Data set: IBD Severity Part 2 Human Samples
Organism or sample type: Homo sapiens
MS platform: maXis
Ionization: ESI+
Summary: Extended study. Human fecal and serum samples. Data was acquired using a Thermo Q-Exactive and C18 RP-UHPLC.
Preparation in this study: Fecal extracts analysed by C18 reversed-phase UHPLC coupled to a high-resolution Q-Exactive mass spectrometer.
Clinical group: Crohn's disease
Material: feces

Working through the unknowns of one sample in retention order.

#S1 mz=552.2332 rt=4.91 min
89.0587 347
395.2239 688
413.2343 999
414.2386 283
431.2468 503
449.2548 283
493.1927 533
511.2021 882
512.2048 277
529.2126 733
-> Small ions: 89.0587 C4H9O2+.

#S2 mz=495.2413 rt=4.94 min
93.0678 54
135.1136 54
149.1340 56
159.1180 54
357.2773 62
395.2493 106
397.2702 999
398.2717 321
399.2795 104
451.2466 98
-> Tentative composition C24H40NaO7S+.
Peak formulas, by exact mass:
159.1180 = C9H19S+
397.2702 = C24H38NaO3+
451.2466 = C23H40NaO5S+

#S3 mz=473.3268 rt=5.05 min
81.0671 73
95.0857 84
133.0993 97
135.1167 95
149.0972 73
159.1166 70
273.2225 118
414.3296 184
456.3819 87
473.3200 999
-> Small ions: 135.1167 C10H15+, 95.0857 C7H11+.

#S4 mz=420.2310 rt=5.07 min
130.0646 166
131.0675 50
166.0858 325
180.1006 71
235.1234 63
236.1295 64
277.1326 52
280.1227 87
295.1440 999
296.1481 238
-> Tentative composition C25H30N3O3+.
Peak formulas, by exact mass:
130.0646 = C9H8N+
166.0858 = C9H12NO2+
180.1006 = C10H14NO2+
277.1326 = C18H17N2O+
295.1440 = C23H19+

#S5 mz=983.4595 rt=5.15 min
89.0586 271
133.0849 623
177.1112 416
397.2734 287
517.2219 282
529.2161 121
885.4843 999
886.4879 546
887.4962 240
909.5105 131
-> Small ions: 89.0586 C4H9O2+.

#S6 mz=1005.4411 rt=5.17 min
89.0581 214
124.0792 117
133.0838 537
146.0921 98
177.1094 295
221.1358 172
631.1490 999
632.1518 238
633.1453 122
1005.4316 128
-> Small ions: 89.0581 C4H9O2+.

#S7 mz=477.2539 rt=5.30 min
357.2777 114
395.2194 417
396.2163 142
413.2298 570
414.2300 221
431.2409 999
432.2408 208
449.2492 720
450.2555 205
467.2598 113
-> Neutral losses: CH2O2 to 431.2409.

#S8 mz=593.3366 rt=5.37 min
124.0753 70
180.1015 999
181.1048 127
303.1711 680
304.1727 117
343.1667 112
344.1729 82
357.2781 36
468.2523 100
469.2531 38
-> [M+H]+ of C33H44N4O6; best candidate, uncertain: Urobilinogen, CCC1=C(C)C(Cc2[nH]c(Cc3[nH]c(CC4NC(=O)C(C)=C4CC)c(C)c3CCC(=O)O)c(CCC(=O)O)c2C)NC1=O. Class: Tetrapyrroles and derivatives.
Candidates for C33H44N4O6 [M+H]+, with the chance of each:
Urobilinogen, CCC1=C(C)C(Cc2[nH]c(Cc3[nH]c(CC4NC(=O)C(C)=C4CC)c(C)c3CCC(=O)O)c(CCC(=O)O)c2C)NC1=O (0.65)
CCC1=C(C)C(Cc2[nH]c(Cc3[nH]c(CC4NC(=O)C(CC)=C4C)c(C)c3CCC(=O)O)c(CCC(=O)O)c2C)NC1=O (0.06)
something else (0.29)
Peak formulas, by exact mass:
124.0753 = C7H10NO+
180.1015 = C10H14NO2+
303.1711 = C22H23O+
343.1667 = C24H23O2+
344.1729 = C22H22N3O+
468.2523 = C31H34NO3+
